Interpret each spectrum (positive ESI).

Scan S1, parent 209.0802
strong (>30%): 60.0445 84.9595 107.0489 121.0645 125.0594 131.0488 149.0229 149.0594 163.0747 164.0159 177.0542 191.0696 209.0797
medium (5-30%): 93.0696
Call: Losses from the precursor: H2O to 191.0696, CH4O to 177.0542, CH2O2 to 163.0747, C2H4O2 to 149.0594. By mass alone: 125.0594 C7H9O2+, 121.0645 C8H9O+, 107.0489 C7H7O+, 93.0696 C7H9+, 60.0445 C2H6NO+. tR 150 s.

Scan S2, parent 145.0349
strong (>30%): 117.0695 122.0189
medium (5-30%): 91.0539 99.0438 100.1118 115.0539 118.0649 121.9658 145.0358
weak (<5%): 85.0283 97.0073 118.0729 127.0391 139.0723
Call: By mass alone: 99.0438 C5H7O2+. tR 142 s.

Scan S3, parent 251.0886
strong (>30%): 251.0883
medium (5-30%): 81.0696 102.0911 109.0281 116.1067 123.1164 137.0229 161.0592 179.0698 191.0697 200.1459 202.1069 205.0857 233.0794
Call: By mass alone: 123.1164 C9H15+, 116.1067 C6H14NO+, 109.0281 C6H5O2+, 102.0911 C5H12NO+, 81.0696 C6H9+. tR 137 s.

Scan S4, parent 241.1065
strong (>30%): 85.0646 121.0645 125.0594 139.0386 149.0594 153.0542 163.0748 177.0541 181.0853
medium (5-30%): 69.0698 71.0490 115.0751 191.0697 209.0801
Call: Ion C12H17O5+, likely [M+H]+ of C12H16O5; structure open. Confidence 0.82. tR 151 s.
Peak assignments: 69.0698 C5H9+; 71.0490 C4H7O+; 85.0646 C5H9O+; 115.0751 C6H11O2+; 121.0645 C8H9O+; 125.0594 C7H9O2+; 139.0386 C7H7O3+; 149.0594 C9H9O2+ (C3H8O3 lost); 153.0542 C8H9O3+ (C4H8O2 lost); 163.0748 C10H11O2+ (C2H6O3 lost); 177.0541 C10H9O3+ (C2H8O2 lost); 181.0853 C10H13O3+ (C2H4O2 lost); 191.0697 C11H11O3+ (CH6O2 lost); 209.0801 C11H13O4+ (CH4O lost)

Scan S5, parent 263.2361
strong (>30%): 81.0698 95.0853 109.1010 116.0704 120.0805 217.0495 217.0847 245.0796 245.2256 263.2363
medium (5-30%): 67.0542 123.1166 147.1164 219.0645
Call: Losses from the precursor: H2O to 245.2256. By mass alone: 147.1164 C11H15+, 123.1166 C9H15+, 109.1010 C8H13+, 95.0853 C7H11+, 81.0698 C6H9+, 67.0542 C5H7+. tR 134 s.

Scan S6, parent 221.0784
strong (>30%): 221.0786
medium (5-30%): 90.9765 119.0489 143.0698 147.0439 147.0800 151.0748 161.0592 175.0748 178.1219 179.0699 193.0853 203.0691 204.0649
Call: Ion C10H14NaO4+, likely [M+Na]+ of C10H14O4; structure open. A better scan would help confirm this. Confidence 0.88. tR 148 s.
Peak assignments: 119.0489 C8H7O+; 143.0698 C7H11O3+ (C3H3NaO lost); 147.0439 C9H7O2+ (CH7NaO2 lost); 147.0800 C10H11O+ (H3NaO3 lost); 151.0748 C9H11O2+ (CH3NaO2 lost); 161.0592 C10H9O2+ (H5NaO2 lost); 179.0699 C10H11O3+ (H3NaO lost); 221.0786 C10H14NaO4+ (precursor)

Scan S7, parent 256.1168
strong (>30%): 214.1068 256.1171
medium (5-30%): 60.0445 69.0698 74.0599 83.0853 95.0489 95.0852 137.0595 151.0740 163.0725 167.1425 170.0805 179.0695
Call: Tentative composition C12H18NO5+. Confidence 0.63. tR 140 s.
Peak assignments: 60.0445 C2H6NO+; 69.0698 C5H9+; 74.0599 C3H8NO+; 83.0853 C6H11+; 95.0489 C6H7O+; 95.0852 C7H11+; 137.0595 C8H9O2+; 151.0740 C9H11O2+; 170.0805 C8H12NO3+ (C4H6O2 lost); 179.0695 C10H11O3+ (C2H7NO2 lost); 214.1068 C10H16NO4+ (C2H2O lost); 256.1171 C12H18NO5+ (precursor)

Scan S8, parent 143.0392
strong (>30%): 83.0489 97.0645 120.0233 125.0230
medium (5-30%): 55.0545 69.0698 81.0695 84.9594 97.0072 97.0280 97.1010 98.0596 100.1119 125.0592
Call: By mass alone: 98.0596 C5H8NO+, 97.0645 C6H9O+, 83.0489 C5H7O+, 81.0695 C6H9+, 69.0698 C5H9+, 55.0545 C4H7+. tR 144 s.

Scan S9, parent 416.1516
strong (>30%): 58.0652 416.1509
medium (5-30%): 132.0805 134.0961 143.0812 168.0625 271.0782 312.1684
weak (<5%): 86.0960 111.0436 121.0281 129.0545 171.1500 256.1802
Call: By mass alone: 143.0812 C6H11N2O2+, 134.0961 C9H12N+, 132.0805 C9H10N+, 129.0545 C6H9O3+, 111.0436 C6H7O2+, 86.0960 C5H12N+, 58.0652 C3H8N+. tR 140 s.

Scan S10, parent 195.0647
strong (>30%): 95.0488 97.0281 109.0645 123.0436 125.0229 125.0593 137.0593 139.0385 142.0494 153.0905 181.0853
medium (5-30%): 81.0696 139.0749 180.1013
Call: Ion C10H11O4+, likely [M+H]+ of C10H10O4; structure open. Confidence 0.75. tR 143 s.
Peak assignments: 81.0696 C6H9+; 95.0488 C6H7O+; 97.0281 C5H5O2+ (C5H6O2 lost); 109.0645 C7H9O+ (C3H2O3 lost); 123.0436 C7H7O2+ (C3H4O2 lost); 125.0229 C6H5O3+ (C4H6O lost); 125.0593 C7H9O2+ (C3H2O2 lost); 137.0593 C8H9O2+ (C2H2O2 lost); 139.0385 C7H7O3+ (C3H4O lost); 139.0749 C8H11O2+ (C2O2 lost)

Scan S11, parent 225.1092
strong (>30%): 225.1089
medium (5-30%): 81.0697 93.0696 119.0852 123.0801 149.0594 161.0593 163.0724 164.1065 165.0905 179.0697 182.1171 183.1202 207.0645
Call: Tentative composition C10H18NaO4+. A better scan would help confirm this. tR 136 s.

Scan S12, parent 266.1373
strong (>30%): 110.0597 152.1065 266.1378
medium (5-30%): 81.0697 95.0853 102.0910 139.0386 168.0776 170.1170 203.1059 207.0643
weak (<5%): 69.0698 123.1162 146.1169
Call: Tentative composition C14H20NO4+. Confidence 0.76. tR 144 s.
Peak assignments: 69.0698 C5H9+; 81.0697 C6H9+; 95.0853 C7H11+; 123.1162 C9H15+; 139.0386 C7H7O3+; 152.1065 C9H14NO+; 168.0776 C9H12O3+•; 170.1170 C9H16NO2+ (C5H4O2 lost); 203.1059 C13H15O2+ (CH5NO2 lost); 207.0643 C11H11O4+ (C3H9N lost); 266.1378 C14H20NO4+ (precursor)

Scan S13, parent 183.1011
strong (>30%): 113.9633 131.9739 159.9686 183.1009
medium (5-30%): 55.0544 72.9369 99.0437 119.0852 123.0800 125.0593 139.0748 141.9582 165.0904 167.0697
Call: Ion C10H15O3+, likely [M+H]+ of C10H14O3; structure open. Some main peaks are unassigned, so the spectrum may be mixed. tR 139 s.

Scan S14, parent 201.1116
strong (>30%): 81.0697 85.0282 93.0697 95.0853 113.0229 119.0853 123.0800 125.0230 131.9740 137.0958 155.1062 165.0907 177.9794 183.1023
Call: Ion C10H17O4+, likely [M+H]+ of C10H16O4; structure open. Confidence 0.76. tR 138 s.
Peak assignments: 81.0697 C6H9+; 85.0282 C4H5O2+; 93.0697 C7H9+; 95.0853 C7H11+; 113.0229 C5H5O3+ (C5H12O lost); 119.0853 C9H11+ (CH6O4 lost); 123.0800 C8H11O+ (C2H6O3 lost); 137.0958 C9H13O+ (CH2O2 + H2O lost); 155.1062 C9H15O2+ (CH2O2 lost); 165.0907 C10H13O2+ (2 H2O lost)

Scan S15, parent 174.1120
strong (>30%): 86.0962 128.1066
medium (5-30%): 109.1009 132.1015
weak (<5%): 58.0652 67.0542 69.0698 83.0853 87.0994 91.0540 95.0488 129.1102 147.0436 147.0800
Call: [M+H]+ of C8H15NO3; a weak lead is N-acetyl-l-leucine, CC(=O)NC(CC(C)C)C(=O)O or something close to it. Class: Carboxylic acids and derivatives. Confidence 0.64. tR 138 s.
Peak assignments: 67.0542 C5H7+; 86.0962 C5H12N+ (C3H4O3 lost); 128.1066 C7H14NO+ (CH2O2 lost); 132.1015 C6H14NO2+ (C2H2O lost)
Possible structures for C8H15NO3 [M+H]+ (probability): N-acetyl-l-leucine, CC(=O)NC(CC(C)C)C(=O)O: 0.64; N-Acetyl-allo-isoleucine, CCC(C)C(NC(C)=O)C(=O)O: 0.06; N-acetyl-d-norleucine, CCCCC(NC(C)=O)C(=O)O: 0.06; none of these: 0.24

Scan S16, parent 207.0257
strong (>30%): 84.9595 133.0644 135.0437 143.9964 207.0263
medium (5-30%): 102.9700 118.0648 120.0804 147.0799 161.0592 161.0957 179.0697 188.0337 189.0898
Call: No confident match or formula. tR 142 s.

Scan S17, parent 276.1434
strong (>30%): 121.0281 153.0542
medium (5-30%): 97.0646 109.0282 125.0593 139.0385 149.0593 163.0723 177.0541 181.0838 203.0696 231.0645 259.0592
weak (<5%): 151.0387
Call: Likely calcium adduct ion: CaC7H25N4O3Na+. Confidence 0.50. tR 148 s.

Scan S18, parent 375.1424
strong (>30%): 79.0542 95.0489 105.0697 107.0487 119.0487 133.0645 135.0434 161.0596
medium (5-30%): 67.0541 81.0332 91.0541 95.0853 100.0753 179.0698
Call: Tentative composition C20H23O7+. Confidence 0.81. tR 139 s.
Peak assignments: 67.0541 C5H7+; 79.0542 C6H7+; 81.0332 C5H5O+; 91.0541 C7H7+; 95.0489 C6H7O+; 95.0853 C7H11+; 105.0697 C8H9+; 107.0487 C7H7O+; 119.0487 C8H7O+; 133.0645 C9H9O+; 135.0434 C8H7O2+; 161.0596 C10H9O2+; 179.0698 C10H11O3+

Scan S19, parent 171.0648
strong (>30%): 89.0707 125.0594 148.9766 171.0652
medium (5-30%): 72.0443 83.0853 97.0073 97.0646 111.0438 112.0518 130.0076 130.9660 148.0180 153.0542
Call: Ion C8H11O4+, likely [M+H]+ of C8H10O4; structure open. tR 146 s.

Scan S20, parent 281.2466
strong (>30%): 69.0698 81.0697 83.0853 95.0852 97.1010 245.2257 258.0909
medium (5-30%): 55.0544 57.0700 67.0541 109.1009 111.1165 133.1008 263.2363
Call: The ion is C18H33O2+. Class: Fatty Acyls. Confidence 1.00. tR 145 s.
Peak assignments: 55.0544 C4H7+; 57.0700 C4H9+; 67.0541 C5H7+; 69.0698 C5H9+; 81.0697 C6H9+; 83.0853 C6H11+; 95.0852 C7H11+; 97.1010 C7H13+; 109.1009 C8H13+; 111.1165 C8H15+; 133.1008 C10H13+; 245.2257 C18H29+ (2 H2O lost); 263.2363 C18H31O+ (H2O lost)

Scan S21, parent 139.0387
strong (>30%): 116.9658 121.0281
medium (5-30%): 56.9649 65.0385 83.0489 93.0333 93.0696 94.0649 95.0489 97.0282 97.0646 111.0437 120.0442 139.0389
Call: Ion C7H7O3+, likely [M+H]+ of C7H6O3; structure open. Confidence 0.77. tR 143 s.
Peak assignments: 65.0385 C5H5+ (C2H2O3 lost); 83.0489 C5H7O+ (C2O2 lost); 93.0333 C6H5O+ (CH2O2 lost); 95.0489 C6H7O+ (CO2 lost); 97.0282 C5H5O2+ (C2H2O lost); 111.0437 C6H7O2+ (CO lost); 121.0281 C7H5O2+ (H2O lost); 139.0389 C7H7O3+ (precursor)
Possible structures for C7H6O3 [M+H]+ (probability): 3-(furan-2-yl)prop-2-enoic acid, O=C(O)C=Cc1ccco1: 0.13; 5-(2-oxopropylidene)furan-2-one, CC(=O)C=C1C=CC(=O)O1: 0.05; none of these: 0.82

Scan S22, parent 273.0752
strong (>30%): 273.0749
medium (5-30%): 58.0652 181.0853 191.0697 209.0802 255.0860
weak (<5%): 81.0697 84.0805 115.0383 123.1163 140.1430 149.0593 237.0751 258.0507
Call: Ion C15H13O5+, likely [M+H]+ of C15H12O5; structure open. tR 150 s.

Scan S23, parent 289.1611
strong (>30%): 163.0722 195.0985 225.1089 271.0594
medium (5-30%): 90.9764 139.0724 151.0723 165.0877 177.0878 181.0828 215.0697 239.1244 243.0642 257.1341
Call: Ion C10H21N6O4+, likely [M+H]+ of C10H20N6O4; structure open. tR 150 s.

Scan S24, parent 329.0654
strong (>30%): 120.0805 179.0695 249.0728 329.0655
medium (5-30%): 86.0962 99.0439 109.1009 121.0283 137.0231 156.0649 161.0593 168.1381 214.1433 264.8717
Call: By mass alone: 156.0649 C7H10NO3+, 120.0805 C8H10N+, 109.1009 C8H13+, 99.0439 C5H7O2+, 86.0962 C5H12N+. tR 134 s.

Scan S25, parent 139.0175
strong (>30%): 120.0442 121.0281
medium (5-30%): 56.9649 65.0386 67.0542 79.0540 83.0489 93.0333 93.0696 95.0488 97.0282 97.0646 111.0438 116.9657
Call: By mass alone: 65.0386 C5H5+. tR 138 s.

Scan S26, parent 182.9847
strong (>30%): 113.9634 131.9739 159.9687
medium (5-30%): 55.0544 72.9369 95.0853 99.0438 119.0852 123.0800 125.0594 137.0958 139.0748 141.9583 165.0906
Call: Likely iron adduct ion: FeC5H7N2O2+. A better scan would help confirm this. Confidence 0.92. tR 146 s.

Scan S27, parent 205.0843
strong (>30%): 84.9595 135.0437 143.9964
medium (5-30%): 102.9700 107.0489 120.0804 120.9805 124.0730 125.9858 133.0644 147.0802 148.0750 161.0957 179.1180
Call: Losses from the precursor: CO2 to 161.0957. By mass alone: 107.0489 C7H7O+. tR 145 s.

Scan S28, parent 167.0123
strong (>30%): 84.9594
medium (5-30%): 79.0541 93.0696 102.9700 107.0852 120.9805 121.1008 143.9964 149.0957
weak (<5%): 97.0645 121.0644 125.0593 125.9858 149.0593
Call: Likely inorganic or metal-containing ion. Confidence 0.80. tR 145 s.

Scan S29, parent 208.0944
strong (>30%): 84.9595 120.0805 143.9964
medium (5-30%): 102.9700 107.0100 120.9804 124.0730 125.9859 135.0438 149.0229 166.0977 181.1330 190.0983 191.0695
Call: Tentative composition C9H15NNaO3+. Another ion of the same compound would help confirm this. tR 136 s.

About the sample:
Species: Alternaria
MS platform: Q Exactive
Extract: ethyl acetate
Method: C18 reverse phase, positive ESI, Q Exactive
Material: fungal culture extract
Time: 3 weeks
Study: Chemical and Genetic Fungal Diversity
Tags: LCMS, ALTERNARIA
